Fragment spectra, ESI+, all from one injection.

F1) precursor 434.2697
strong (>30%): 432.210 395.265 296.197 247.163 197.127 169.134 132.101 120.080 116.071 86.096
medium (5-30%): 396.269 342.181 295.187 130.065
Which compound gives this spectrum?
Fragments with one fitting formula: 169.134 C9H17N2O+, 130.065 C9H8N+, 120.080 C8H10N+, 116.071 C5H10NO2+, 86.096 C5H12N+. Possible markers: 130.065 (indole methylene), 120.080 (phenylalanine immonium), 86.096 (leucine or isoleucine immonium). Retention time: 2.9 min.

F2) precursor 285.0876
strong (>30%): 285.087 [precursor] 195.055 [C12H7N2O+ (loss of C3H6O3)]
medium (5-30%): 267.077 [C15H11N2O3+ (loss of H2O)] 258.089 257.094 213.064 [C12H9N2O2+ (loss of C3H4O2)] 211.082 196.060 194.080 193.077 167.061 [C11H7N2+] 166.066 [C12H8N+] 140.049 [C10H6N+] 128.055
Which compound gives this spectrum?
C15H13N2O4+; most likely C15H12N2O4 as [M+H]+. No structure assigned. Retention time: 2.9 min.
Chance of each structure for C15H12N2O4 [M+H]+: CC(O)C(=O)c1nc(C(=O)O)cc2c1[nH]c1ccccc12 (in silico) (11%); 1-(2-carboxyethyl)-3-carboxy-beta-carboline, O=C(O)CCc1nc(C(=O)O)cc2c1[nH]c1ccccc12 (7%); Griseoluteic acid, COc1ccc(CO)c2nc3cccc(C(=O)O)c3nc12 (5%); O=C(O)c1cc2c([nH]c3ccccc32)c(C(=O)CCO)n1 (in silico) (3%); not listed (74%)

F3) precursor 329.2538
strong (>30%): 329.252 [precursor]
medium (5-30%): 312.226 [C16H30N3O3+ (loss of NH3)] 304.145 303.147 241.130 175.119 [C6H15N4O2+] 116.071 [C5H10NO2+] 112.085
weak (<5%): 283.149 236.059 188.109 158.084 [C10H10N2+•] 130.096 86.098
Best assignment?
C16H33N4O3+; most likely C16H32N4O3 as [M+H]+. No structure assigned. A better scan would help confirm this. Retention time: 3.0 min.
Chance of each structure for C16H32N4O3 [M+H]+: C10:0 N-Acyl Arginine, CCCCCCCCCC(=O)NC(CCCNC(=N)N)C(=O)O (in silico) (9%); not listed (91%)

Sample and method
Organism listed for the study: Homo sapiens
Instrument: maXis
Study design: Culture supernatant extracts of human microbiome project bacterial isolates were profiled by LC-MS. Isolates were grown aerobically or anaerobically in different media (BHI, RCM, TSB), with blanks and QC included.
Sample: medium: tryptic soy broth; method: C18 reverse phase, positive ESI, maXis Impact HD; strain: Clostridium cadaveris CC44 001G; setting: anaerobic; extract: SPE, 100% methanol elution; material: culture supernatant
Study: HMP cultures full set
Tags: bacteria, cultures, gut
